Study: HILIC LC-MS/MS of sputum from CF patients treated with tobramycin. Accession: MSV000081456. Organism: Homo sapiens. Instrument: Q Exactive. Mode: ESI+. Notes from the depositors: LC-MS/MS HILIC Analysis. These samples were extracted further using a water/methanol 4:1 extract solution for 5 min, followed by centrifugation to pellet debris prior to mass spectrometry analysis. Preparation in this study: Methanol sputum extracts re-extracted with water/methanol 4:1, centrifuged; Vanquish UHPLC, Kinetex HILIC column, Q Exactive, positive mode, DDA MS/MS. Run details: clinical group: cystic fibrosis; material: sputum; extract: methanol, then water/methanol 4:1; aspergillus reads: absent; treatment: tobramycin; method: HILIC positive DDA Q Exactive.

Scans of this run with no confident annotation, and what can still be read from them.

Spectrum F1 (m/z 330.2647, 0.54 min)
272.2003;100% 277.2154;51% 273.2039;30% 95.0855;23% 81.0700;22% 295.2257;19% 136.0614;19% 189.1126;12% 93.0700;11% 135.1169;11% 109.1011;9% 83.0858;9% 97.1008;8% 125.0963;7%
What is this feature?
Ion C18H36NO4+, likely [M+NH4]+ of C18H32O4; structure open. This scan alone may not settle the call.
Peak formulas, by exact mass: m/z 295.2257 C18H31O3+ (loss of H2O + NH3); m/z 277.2154 C18H29O2+ (loss of 2 H2O + NH3); m/z 189.1126 C9H17O4+; m/z 135.1169 C10H15+; m/z 125.0963 C8H13O+; m/z 109.1011 C8H13+; m/z 97.1008 C7H13+; m/z 95.0855 C7H11+; m/z 93.0700 C7H9+; m/z 83.0858 C6H11+; m/z 81.0700 C6H9+

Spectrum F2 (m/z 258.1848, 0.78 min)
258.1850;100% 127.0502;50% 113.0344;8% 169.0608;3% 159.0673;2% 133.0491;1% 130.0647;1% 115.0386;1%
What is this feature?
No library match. No confident formula.

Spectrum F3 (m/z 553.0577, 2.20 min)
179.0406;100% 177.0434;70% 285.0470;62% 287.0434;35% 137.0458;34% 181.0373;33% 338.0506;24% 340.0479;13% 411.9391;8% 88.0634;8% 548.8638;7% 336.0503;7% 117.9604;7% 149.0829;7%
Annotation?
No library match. Formula candidates: C13H23N4O16P2+, score 0.18. Fragments with one fitting formula: 137.0458 C5H5N4O+.

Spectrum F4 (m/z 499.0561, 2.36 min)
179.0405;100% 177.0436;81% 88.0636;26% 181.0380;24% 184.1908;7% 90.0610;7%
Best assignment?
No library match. No confident formula.

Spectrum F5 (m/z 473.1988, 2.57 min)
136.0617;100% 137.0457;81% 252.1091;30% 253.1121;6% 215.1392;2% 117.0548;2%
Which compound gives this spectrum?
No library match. No confident formula. Fragments with one fitting formula: 137.0457 C5H5N4O+, 136.0617 C5H6N5+. Often a marker: 136.0617 (protonated adenine); isomers are possible.

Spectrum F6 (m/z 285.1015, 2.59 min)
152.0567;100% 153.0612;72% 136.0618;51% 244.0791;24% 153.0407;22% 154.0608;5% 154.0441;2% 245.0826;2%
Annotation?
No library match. No confident formula. Fragments with one fitting formula: 154.0608 C6H8N3O2+.

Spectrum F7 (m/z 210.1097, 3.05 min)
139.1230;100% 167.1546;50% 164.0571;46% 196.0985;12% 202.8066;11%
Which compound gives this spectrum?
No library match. No confident formula.

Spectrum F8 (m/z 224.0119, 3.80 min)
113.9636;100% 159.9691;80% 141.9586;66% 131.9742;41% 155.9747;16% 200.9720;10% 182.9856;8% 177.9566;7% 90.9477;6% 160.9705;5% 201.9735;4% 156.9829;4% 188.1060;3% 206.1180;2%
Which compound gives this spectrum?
Reads as inorganic or metal-containing ion.

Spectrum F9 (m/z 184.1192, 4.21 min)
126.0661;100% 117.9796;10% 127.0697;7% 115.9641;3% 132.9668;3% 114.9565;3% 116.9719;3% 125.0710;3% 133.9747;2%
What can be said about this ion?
Ion C7H14N5O+, likely [M+H]+ of C7H13N5O; structure open.
Peak formulas, by exact mass: m/z 126.0661 C5H8N3O+ (loss of C2H6N2)

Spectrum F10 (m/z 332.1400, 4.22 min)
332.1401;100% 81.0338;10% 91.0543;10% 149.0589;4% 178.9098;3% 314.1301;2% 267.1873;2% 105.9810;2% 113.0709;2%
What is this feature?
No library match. Formula candidates: C17H19FN3O3+, score 0.60; C20H18N3O2+, score 0.21. If right, neutral C17H18FN3O3, [M+H]+. Assuming C17H19FN3O3+: fragment formulas: 314.1301 C17H17FN3O2+, 149.0589 C9H9O2+, 113.0709 C5H9N2O+, 91.0543 C7H7+. Precursor loses H2O to 314.1301.

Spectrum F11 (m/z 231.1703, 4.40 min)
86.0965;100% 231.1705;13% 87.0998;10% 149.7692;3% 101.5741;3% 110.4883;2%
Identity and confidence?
Tentative composition C11H23N2O3+. Another ion of the same compound would help confirm this.
Peak formulas, by exact mass: m/z 231.1705 precursor; m/z 86.0965 C5H12N+

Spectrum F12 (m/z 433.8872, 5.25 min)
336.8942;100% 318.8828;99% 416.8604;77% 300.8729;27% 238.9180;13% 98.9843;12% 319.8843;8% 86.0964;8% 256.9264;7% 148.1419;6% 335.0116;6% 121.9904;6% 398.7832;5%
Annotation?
Reads as inorganic or metal-containing ion.

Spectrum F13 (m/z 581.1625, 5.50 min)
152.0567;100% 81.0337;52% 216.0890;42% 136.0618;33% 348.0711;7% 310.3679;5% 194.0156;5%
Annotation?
[M+H]+ of C20H25N10O9P; a weak lead is Nc1nc2c(ncn2C2CC(O)C(COP(=O)(O)OCC3OC(n4cnc5c(N)ncnc54)CC3O)O2)c(=O)[nH]1 or something close to it.
Peak formulas, by exact mass: m/z 152.0567 C5H6N5O+; m/z 136.0618 C5H6N5+; m/z 81.0337 C5H5O+
Possible structures for C20H25N10O9P [M+H]+ (probability): Nc1nc2c(ncn2C2CC(O)C(COP(=O)(O)OC3CC(n4cnc5c(N)ncnc54)OC3CO)O2)c(=O)[nH]1, p=0.25; Nc1nc2c(ncn2C2CC(O)C(COP(=O)(O)OCC3OC(n4cnc5c(N)ncnc54)CC3O)O2)c(=O)[nH]1, p=0.20; Nc1nc2c(ncn2C2CC(OP(=O)(O)OCC3OC(n4cnc5c(N)ncnc54)CC3O)C(CO)O2)c(=O)[nH]1, p=0.06; Nc1nc2c(ncn2C2OC(CO)CC2OP(=O)(O)OCC2OC(n3cnc4c(N)ncnc43)CC2O)c(=O)[nH]1, p=0.04; something else, p=0.45

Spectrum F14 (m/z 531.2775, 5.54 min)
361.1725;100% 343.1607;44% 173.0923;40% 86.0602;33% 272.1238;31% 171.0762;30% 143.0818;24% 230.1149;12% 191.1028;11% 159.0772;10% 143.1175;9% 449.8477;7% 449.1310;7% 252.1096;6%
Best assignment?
Ion C22H39N6O9+, likely [M+H]+ of C22H38N6O9; structure open.
Peak formulas, by exact mass: m/z 361.1725 C14H25N4O7+; m/z 343.1607 C14H23N4O6+; m/z 272.1238 C11H18N3O5+; m/z 252.1096 C10H14N5O3+; m/z 191.1028 C7H15N2O4+; m/z 173.0923 C7H13N2O3+; m/z 171.0762 C7H11N2O3+; m/z 159.0772 C6H11N2O3+; m/z 143.1175 C7H15N2O+; m/z 143.0818 C6H11N2O2+; m/z 86.0602 C4H8NO+

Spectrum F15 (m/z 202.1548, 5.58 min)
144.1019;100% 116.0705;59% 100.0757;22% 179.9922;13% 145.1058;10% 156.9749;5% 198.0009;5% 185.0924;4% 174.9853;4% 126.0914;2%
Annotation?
Tentative composition C9H20N3O2+.
Peak formulas, by exact mass: m/z 144.1019 C7H14NO2+ (loss of C2H6N2); m/z 116.0705 C5H10NO2+ (loss of C4H10N2); m/z 100.0757 C5H10NO+

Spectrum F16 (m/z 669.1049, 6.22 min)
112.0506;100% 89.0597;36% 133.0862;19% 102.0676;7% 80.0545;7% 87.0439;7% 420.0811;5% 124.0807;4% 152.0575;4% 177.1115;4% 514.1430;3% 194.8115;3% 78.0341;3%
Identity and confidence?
Ion C19H27N8O15P2+, likely [M+H]+ of C19H26N8O15P2; structure open. This scan alone may not settle the call.
Peak formulas, by exact mass: m/z 133.0862 C6H13O3+; m/z 112.0506 C4H6N3O+; m/z 89.0597 C4H9O2+; m/z 87.0439 C4H7O2+
Possible structures for C19H26N8O15P2 [M+H]+ (probability): Nc1ccn(C2OC(COP(=O)(O)O)C(OP(=O)(O)OCC3OC(n4cnc5c(=O)[nH]c(N)nc54)C(O)C3O)C2O)c(=O)n1, p=0.16; Nc1ccn(C2OC(CO)C(OP(=O)(O)OCC3OC(n4cnc5c(=O)[nH]c(N)nc54)C(O)C3OP(=O)(O)O)C2O)c(=O)n1, p=0.04; something else, p=0.80

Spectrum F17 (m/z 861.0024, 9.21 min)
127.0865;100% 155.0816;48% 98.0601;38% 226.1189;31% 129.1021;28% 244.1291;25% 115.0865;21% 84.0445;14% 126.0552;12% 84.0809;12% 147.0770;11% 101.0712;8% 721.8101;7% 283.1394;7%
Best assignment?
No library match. No confident formula. Fragments with one fitting formula: 155.0816 C7H11N2O2+, 147.0770 C5H11N2O3+, 129.1021 C6H13N2O+, 127.0865 C6H11N2O+, 126.0552 C6H8NO2+, 115.0865 C5H11N2O+, 101.0712 C4H9N2O+, 98.0601 C5H8NO+, 84.0809 C5H10N+, 84.0445 C4H6NO+.
